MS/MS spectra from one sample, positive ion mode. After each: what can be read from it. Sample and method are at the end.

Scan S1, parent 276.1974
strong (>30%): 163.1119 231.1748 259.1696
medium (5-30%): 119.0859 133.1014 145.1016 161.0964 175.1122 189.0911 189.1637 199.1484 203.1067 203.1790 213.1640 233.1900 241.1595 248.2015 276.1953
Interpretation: Best ion formula, uncertain: C17H26NO2+. tR 3416 s.

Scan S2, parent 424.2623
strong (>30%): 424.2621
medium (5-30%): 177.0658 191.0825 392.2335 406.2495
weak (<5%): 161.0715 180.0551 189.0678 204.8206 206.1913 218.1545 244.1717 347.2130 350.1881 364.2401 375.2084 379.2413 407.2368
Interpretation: Neutral losses: CH3NO to 379.2413. Best ion formula, uncertain: C25H34N3O3+. This scan alone may not settle the call. tR 3442 s.

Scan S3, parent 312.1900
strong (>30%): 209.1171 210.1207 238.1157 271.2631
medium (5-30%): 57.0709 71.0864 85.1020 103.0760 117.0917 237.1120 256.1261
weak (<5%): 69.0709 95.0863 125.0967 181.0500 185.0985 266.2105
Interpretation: Small ions: 103.0760 C5H11O2+, 71.0864 C5H11+, 57.0709 C4H9+. tR 3424 s.

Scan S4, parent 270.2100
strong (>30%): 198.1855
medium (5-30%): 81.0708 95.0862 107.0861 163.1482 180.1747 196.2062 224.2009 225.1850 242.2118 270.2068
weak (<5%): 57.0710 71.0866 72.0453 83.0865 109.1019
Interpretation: Likely formula C15H27NO3 ([M+H]+, ion C15H28NO3+). tR 3487 s.

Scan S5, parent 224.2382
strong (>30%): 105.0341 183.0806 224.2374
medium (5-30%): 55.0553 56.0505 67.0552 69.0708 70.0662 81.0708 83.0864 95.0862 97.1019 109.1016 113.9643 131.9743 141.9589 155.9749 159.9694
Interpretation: Best ion formula, uncertain: C15H30N+. Much of the strong signal is not assigned to this ion. tR 3347 s.

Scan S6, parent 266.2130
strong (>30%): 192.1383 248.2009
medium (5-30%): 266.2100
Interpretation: The ion is C16H28NO2+. This scan alone may not settle the call. tR 3384 s.

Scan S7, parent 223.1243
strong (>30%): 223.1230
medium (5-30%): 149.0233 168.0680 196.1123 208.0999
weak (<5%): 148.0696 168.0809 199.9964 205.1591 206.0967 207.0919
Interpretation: Likely formula C15H14N2 ([M+H]+, ion C15H15N2+). This scan alone may not settle the call. tR 3502 s.

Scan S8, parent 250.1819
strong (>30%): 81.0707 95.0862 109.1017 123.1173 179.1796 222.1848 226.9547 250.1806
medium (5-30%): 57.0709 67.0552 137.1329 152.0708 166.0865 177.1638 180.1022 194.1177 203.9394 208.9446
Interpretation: Best ion formula, uncertain: C15H24NO2+. This scan alone may not settle the call. tR 3414 s.

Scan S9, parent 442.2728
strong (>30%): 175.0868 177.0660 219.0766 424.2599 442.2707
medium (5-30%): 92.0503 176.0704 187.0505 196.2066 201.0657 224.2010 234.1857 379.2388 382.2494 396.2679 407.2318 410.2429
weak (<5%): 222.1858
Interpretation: Best ion formula, uncertain: C25H36N3O4+. This scan alone may not settle the call. tR 3392 s.

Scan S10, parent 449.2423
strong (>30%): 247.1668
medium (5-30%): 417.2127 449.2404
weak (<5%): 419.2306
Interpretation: Best ion formula, uncertain: C25H34N2NaO4+. This ion alone may not settle the call. tR 3327 s.

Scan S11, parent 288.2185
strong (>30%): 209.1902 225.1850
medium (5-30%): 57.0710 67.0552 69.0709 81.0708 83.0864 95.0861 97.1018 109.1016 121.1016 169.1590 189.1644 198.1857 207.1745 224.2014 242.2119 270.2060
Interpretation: The ion is C15H30NO4+. tR 3439 s.

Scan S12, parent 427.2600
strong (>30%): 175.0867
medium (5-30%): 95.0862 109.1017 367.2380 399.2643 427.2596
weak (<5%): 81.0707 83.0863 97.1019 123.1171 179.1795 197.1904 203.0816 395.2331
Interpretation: Best ion formula, uncertain: C25H35N2O4+. This scan alone may not settle the call. tR 3319 s.
Possible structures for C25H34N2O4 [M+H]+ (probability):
- CCCCCCCCCCCC1=C(O)C(=O)C=C(Nc2ccc(NC(C)=O)cc2)C1=O: 26%
- something else: 74%

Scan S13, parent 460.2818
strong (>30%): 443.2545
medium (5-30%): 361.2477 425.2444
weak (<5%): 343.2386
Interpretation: Neutral losses: H2O + NH3 to 425.2444. Tentative formulas, best first: C21H44NNaO6P+ 0.73; C23H39N3NaO5+ 0.15. The first would be C21H44NO6P as [M+Na]+. tR 3323 s.

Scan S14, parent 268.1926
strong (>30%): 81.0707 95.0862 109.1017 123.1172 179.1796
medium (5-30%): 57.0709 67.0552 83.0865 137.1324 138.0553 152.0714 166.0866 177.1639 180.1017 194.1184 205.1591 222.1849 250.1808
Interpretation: Best ion formula, uncertain: C15H26NO3+. tR 3416 s.

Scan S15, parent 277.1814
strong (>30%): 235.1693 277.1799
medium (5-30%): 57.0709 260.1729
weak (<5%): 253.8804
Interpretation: Best ion formula, uncertain: C17H25O3+. This scan alone may not settle the call. tR 3408 s.

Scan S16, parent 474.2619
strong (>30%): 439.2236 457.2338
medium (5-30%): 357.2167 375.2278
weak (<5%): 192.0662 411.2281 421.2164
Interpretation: Best ion formula, uncertain: C25H36N3O6+. tR 3292 s.

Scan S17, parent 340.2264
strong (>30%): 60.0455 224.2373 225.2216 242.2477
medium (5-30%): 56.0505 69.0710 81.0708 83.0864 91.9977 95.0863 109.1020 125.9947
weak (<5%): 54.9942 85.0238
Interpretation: The ion is C15H35NO5P+. tR 3361 s.

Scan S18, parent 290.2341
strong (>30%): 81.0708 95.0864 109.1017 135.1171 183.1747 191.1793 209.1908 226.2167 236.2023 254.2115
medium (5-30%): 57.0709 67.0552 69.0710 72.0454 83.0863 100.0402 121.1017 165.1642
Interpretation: Neutral losses: 3 H2O to 236.2023. Likely formula C15H31NO4 ([M+H]+, ion C15H32NO4+). tR 3458 s.

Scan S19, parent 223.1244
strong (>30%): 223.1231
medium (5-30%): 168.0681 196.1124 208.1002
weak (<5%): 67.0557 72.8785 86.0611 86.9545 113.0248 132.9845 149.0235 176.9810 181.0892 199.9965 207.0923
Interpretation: Likely formula C15H14N2 ([M+H]+, ion C15H15N2+). This scan alone may not settle the call. tR 3474 s.

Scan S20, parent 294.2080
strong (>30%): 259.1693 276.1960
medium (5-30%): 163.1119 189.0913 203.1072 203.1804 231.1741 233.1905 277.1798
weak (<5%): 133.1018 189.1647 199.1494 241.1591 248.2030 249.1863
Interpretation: Best ion formula, uncertain: C17H28NO3+. This ion alone may not settle the call. tR 3390 s.

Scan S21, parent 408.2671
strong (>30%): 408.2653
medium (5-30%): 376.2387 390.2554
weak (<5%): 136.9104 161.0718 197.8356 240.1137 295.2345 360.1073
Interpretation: Best ion formula, uncertain: C25H34N3O2+. This scan alone may not settle the call. tR 3427 s.

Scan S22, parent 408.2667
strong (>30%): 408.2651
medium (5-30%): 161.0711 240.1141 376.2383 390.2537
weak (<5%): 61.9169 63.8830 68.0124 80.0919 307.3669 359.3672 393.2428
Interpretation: Best ion formula, uncertain: C25H34N3O2+. This scan alone may not settle the call. tR 3463 s.

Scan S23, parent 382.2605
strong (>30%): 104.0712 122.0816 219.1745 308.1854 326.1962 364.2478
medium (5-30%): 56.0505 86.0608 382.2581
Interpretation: Small ions: 122.0816 C4H12NO3+, 104.0712 C4H10NO2+, 86.0608 C4H8NO+. tR 3335 s.

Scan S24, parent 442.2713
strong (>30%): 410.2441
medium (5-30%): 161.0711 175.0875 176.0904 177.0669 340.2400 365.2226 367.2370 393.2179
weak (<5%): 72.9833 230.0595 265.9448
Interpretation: Tentative formulas, best first: C21H42NNaO5P+ 0.23. tR 3291 s.

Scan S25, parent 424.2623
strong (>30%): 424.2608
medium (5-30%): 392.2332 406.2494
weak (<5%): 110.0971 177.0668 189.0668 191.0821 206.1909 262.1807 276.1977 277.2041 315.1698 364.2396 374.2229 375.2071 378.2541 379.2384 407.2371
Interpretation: Neutral losses: NH3 to 407.2371. Small ions: 110.0971 C7H12N+. tR 3393 s.

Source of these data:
Source: Streptomyces coelicolor
Mass spectrometer: Diones UltiMate 3000
Preparation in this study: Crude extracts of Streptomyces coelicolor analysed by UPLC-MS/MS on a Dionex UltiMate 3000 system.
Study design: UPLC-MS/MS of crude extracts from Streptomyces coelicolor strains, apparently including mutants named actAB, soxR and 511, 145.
Dataset: Streptomyces data August 2019
